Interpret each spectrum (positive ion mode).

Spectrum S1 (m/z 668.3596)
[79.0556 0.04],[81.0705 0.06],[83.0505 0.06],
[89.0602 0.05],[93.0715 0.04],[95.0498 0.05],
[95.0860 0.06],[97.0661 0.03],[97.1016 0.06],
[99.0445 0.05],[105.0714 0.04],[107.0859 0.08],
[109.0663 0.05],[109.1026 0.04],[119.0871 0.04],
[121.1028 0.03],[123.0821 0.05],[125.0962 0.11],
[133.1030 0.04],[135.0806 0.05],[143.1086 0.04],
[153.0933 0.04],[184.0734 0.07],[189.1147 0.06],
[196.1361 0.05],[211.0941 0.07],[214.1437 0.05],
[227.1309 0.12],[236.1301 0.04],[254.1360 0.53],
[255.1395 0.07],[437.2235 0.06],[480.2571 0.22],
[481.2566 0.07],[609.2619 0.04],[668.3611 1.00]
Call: Likely formula C32H55NO12 ([M+Na]+, ion C32H55NNaO12+). This ion alone may not settle the call. Confidence 0.81. tR 4.5 min.
Peaks: 81.0705 C6H9+ | 89.0602 C4H9O2+ | 95.0498 C6H7O+ | 95.0860 C7H11+ | 97.1016 C7H13+ | 99.0445 C5H7O2+ | 107.0859 C8H11+ | 125.0962 C8H13O+ | 135.0806 C9H11O+ | 184.0734 C10H11NNaO+ | 189.1147 C12H15NO+• | 211.0941 C9H16NaO4+ | 214.1437 C11H20NO3+ | 227.1309 C15H17NO+• | 254.1360 C11H21NNaO4+ | 480.2571 C23H39NNaO8+ | 668.3611 C32H55NNaO12+ precursor

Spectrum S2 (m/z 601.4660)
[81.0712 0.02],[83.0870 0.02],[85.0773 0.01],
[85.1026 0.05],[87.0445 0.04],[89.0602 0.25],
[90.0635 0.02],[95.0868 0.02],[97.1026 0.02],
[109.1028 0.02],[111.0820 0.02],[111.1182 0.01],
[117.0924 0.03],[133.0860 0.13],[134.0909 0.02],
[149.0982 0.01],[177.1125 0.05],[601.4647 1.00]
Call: [M+Na]+ of C32H66O8; a weak lead is CCCCCCCCCCCCCCCCCCOCCOCCOCCOCCOCCOCCOCCO or something close to it. This ion alone may not settle the call. Confidence 0.59. tR 6.2 min.
Peaks: 87.0445 C4H7O2+ | 601.4647 C32H66NaO8+ precursor

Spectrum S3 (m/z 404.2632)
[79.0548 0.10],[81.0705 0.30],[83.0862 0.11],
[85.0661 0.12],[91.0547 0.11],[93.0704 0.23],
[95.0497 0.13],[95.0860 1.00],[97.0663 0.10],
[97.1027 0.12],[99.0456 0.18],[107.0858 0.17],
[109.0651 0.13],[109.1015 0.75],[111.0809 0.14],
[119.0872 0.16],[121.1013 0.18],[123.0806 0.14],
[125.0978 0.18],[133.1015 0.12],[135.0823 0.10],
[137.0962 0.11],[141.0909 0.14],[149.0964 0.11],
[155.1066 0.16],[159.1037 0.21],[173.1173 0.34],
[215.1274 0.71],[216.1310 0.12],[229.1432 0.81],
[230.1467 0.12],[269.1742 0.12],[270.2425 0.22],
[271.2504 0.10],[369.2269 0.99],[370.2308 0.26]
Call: Tentative composition C20H38NO7+. Confidence 0.81. tR 4.5 min.
Peaks: 79.0548 C6H7+ | 81.0705 C6H9+ | 83.0862 C6H11+ | 91.0547 C7H7+ | 93.0704 C7H9+ | 95.0497 C6H7O+ | 95.0860 C7H11+ | 107.0858 C8H11+ | 109.0651 C7H9O+ | 109.1015 C8H13+ | 111.0809 C7H11O+ | 121.1013 C9H13+ | 123.0806 C8H11O+ | 133.1015 C10H13+ | 137.0962 C9H13O+ | 141.0909 C8H13O2+ | 149.0964 C10H13O+ | 155.1066 C9H15O2+ | 159.1037 C11H13N+• | 173.1173 C9H17O3+ | 215.1274 C11H19O4+ | 229.1432 C12H21O4+ | 269.1742 C15H25O4+ | 270.2425 C16H32NO2+ | 369.2269 C20H33O6+

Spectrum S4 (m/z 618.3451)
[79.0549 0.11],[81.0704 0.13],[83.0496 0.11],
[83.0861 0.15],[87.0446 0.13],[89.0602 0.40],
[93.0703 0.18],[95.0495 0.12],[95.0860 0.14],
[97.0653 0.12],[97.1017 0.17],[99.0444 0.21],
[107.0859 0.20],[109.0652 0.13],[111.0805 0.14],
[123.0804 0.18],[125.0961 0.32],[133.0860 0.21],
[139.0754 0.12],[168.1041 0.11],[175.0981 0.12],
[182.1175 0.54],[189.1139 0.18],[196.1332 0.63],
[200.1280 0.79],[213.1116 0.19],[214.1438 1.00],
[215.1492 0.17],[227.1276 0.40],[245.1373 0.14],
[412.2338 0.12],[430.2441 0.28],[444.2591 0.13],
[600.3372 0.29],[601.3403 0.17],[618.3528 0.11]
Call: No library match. Formula: undetermined. By mass alone: 133.0860 C6H13O3+, 125.0961 C8H13O+, 123.0804 C8H11O+, 111.0805 C7H11O+, 109.0652 C7H9O+, 107.0859 C8H11+, 99.0444 C5H7O2+, 97.1017 C7H13+, 97.0653 C6H9O+, 95.0860 C7H11+, 95.0495 C6H7O+, 93.0703 C7H9+, 89.0602 C4H9O2+, 87.0446 C4H7O2+, 83.0861 C6H11+, 83.0496 C5H7O+, 81.0704 C6H9+, 79.0549 C6H7+. Commonly read as 133.0860 (polyethylene glycol unit), 89.0602 (polyethylene glycol unit), though other structures fit. tR 4.2 min.

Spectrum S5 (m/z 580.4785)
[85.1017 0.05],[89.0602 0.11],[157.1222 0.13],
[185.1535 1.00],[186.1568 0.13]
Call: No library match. Formula candidates: C31H66NO8+, score 0.80. Assuming C31H66NO8+: main product ions: 185.1535 C11H21O2+, 157.1222 C9H17O2+, 85.1017 C6H13+. tR 6.1 min.

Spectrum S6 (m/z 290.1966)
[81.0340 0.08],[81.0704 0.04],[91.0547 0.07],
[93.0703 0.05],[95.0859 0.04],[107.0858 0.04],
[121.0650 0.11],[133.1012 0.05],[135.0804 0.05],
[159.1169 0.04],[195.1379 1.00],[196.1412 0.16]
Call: Tentative composition C14H28NO5+. This ion alone may not settle the call. Confidence 0.75. tR 3.4 min.
Peaks: 81.0340 C5H5O+ | 81.0704 C6H9+ | 91.0547 C7H7+ | 93.0703 C7H9+ | 95.0859 C7H11+ | 107.0858 C8H11+ | 121.0650 C8H9O+ | 133.1012 C10H13+ | 135.0804 C9H11O+ | 159.1169 C12H15+ | 195.1379 C12H19O2+

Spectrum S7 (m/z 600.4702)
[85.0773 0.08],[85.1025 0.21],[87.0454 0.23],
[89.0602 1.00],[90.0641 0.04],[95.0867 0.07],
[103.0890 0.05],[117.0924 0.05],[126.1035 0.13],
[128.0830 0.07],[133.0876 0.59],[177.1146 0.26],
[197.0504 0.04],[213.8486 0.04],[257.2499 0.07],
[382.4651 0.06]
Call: Tentative composition C30H66NO10+. This scan alone may not settle the call. Confidence 0.89. tR 6.9 min.
Peaks: 89.0602 C4H9O2+ | 177.1146 C11H15NO+•

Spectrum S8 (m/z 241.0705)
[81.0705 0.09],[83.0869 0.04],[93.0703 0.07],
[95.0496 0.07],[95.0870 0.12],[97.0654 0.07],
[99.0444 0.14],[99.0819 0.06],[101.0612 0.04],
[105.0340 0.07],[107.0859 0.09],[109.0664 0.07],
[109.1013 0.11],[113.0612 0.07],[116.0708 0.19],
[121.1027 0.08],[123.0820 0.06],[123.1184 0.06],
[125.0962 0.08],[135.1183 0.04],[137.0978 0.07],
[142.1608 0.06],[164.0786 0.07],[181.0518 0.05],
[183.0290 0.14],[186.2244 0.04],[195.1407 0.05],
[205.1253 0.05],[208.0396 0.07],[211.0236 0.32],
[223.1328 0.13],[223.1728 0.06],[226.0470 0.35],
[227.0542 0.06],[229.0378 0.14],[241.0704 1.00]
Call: Tentative composition C11H13O6+. tR 4.2 min.

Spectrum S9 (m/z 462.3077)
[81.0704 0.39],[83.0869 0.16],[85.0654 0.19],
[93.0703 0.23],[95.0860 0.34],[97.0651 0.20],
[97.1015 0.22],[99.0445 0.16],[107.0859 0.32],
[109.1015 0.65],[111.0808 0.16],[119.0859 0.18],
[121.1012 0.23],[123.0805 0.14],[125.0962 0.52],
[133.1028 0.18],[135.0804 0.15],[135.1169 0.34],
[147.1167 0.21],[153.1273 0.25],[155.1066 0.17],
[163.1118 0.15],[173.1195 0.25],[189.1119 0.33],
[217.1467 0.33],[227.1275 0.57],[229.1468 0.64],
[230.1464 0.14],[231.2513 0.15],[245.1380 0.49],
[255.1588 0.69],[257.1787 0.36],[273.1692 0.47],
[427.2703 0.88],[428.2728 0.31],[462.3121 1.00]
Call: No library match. Formula candidates: C23H44NO8+, score 0.20. Neutral losses: H2O + NH3 to 427.2703. By mass alone: 163.1118 C11H15O+, 155.1066 C9H15O2+, 153.1273 C10H17O+, 147.1167 C11H15+, 135.1169 C10H15+, 135.0804 C9H11O+, 125.0962 C8H13O+, 123.0805 C8H11O+, 121.1012 C9H13+, 119.0859 C9H11+, 111.0808 C7H11O+, 109.1015 C8H13+, 107.0859 C8H11+, 99.0445 C5H7O2+, 97.1015 C7H13+, 97.0651 C6H9O+, 95.0860 C7H11+, 93.0703 C7H9+, 85.0654 C5H9O+, 81.0704 C6H9+. tR 4.8 min.

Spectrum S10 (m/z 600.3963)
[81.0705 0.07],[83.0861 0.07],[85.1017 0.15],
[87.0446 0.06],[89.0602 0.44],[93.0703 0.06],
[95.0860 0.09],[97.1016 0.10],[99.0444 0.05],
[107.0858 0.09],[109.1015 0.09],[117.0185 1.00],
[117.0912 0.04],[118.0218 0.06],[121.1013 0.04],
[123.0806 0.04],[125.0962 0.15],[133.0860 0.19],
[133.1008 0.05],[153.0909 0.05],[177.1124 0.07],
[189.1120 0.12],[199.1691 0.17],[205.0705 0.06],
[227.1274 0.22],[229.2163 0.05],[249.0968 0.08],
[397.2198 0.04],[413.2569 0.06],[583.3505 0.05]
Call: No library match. Formula: undetermined. By mass alone: 133.0860 C6H13O3+, 125.0962 C8H13O+, 117.0185 C4H5O4+, 109.1015 C8H13+, 107.0858 C8H11+, 97.1016 C7H13+, 95.0860 C7H11+, 93.0703 C7H9+, 89.0602 C4H9O2+, 87.0446 C4H7O2+, 85.1017 C6H13+, 83.0861 C6H11+, 81.0705 C6H9+. Commonly read as 133.0860 (polyethylene glycol unit), 89.0602 (polyethylene glycol unit), though other structures fit. tR 5.1 min.

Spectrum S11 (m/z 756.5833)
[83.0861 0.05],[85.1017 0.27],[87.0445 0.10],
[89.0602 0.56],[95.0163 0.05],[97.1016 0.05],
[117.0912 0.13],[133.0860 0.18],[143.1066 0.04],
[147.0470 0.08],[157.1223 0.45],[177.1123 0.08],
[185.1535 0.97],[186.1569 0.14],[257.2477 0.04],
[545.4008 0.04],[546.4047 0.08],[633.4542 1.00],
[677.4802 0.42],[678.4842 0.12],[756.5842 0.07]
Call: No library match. Formula: undetermined. By mass alone: 157.1223 C9H17O2+, 133.0860 C6H13O3+, 117.0912 C6H13O2+, 97.1016 C7H13+, 89.0602 C4H9O2+, 87.0445 C4H7O2+, 85.1017 C6H13+. Commonly read as 133.0860 (polyethylene glycol unit), 89.0602 (polyethylene glycol unit), though other structures fit. tR 6.1 min.

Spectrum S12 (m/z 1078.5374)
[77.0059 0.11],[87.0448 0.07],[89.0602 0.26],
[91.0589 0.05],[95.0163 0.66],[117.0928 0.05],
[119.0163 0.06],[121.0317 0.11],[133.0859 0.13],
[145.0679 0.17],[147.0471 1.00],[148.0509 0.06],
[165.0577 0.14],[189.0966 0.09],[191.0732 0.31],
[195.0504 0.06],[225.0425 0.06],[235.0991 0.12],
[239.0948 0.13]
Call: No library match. Formula: undetermined. By mass alone: 133.0859 C6H13O3+, 89.0602 C4H9O2+. Commonly read as 89.0602 (polyethylene glycol unit), though other structures fit. tR 6.6 min.

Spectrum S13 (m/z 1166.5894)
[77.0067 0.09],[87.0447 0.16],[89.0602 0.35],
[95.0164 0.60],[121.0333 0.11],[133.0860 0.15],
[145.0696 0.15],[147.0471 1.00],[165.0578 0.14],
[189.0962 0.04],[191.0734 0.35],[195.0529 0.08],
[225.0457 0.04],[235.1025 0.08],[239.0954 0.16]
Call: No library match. Formula: undetermined. By mass alone: 133.0860 C6H13O3+, 89.0602 C4H9O2+, 87.0447 C4H7O2+. Commonly read as 133.0860 (polyethylene glycol unit), 89.0602 (polyethylene glycol unit), though other structures fit. tR 6.6 min.

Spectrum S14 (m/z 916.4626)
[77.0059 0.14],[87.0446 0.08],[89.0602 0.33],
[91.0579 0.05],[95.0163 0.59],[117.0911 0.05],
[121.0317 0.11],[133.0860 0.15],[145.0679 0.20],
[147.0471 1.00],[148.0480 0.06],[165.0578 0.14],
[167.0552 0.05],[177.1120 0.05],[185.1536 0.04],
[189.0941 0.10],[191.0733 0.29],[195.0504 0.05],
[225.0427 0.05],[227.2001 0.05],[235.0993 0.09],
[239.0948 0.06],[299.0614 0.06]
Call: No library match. Formula: undetermined. By mass alone: 133.0860 C6H13O3+, 89.0602 C4H9O2+, 87.0446 C4H7O2+. Commonly read as 133.0860 (polyethylene glycol unit), 89.0602 (polyethylene glycol unit), though other structures fit. tR 6.3 min.

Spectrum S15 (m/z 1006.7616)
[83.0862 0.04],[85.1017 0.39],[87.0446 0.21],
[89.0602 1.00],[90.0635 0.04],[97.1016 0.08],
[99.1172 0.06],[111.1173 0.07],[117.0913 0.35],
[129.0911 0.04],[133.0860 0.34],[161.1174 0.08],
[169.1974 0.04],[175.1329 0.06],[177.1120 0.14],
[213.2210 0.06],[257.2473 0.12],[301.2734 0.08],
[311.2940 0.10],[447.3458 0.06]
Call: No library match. Formula: undetermined. By mass alone: 161.1174 C8H17O3+, 133.0860 C6H13O3+, 117.0913 C6H13O2+, 111.1173 C8H15+, 99.1172 C7H15+, 97.1016 C7H13+, 89.0602 C4H9O2+, 87.0446 C4H7O2+, 85.1017 C6H13+. Commonly read as 133.0860 (polyethylene glycol unit), 89.0602 (polyethylene glycol unit), though other structures fit. tR 6.0 min.

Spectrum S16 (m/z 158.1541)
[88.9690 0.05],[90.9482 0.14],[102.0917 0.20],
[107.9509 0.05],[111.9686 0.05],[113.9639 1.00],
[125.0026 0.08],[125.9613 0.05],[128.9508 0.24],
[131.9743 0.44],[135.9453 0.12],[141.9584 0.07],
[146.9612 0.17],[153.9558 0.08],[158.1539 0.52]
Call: The ion is C9H20NO+. This scan alone may not settle the call. Much of the strong signal is not assigned to this ion. tR 0.1 min.

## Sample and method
Listed for the study as a whole: Homo sapiens, environmental samples
Acquired on: Orbitrap (Q-Exactive)
Study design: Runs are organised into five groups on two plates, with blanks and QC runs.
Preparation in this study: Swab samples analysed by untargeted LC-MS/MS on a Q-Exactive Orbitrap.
Sample: material: swab
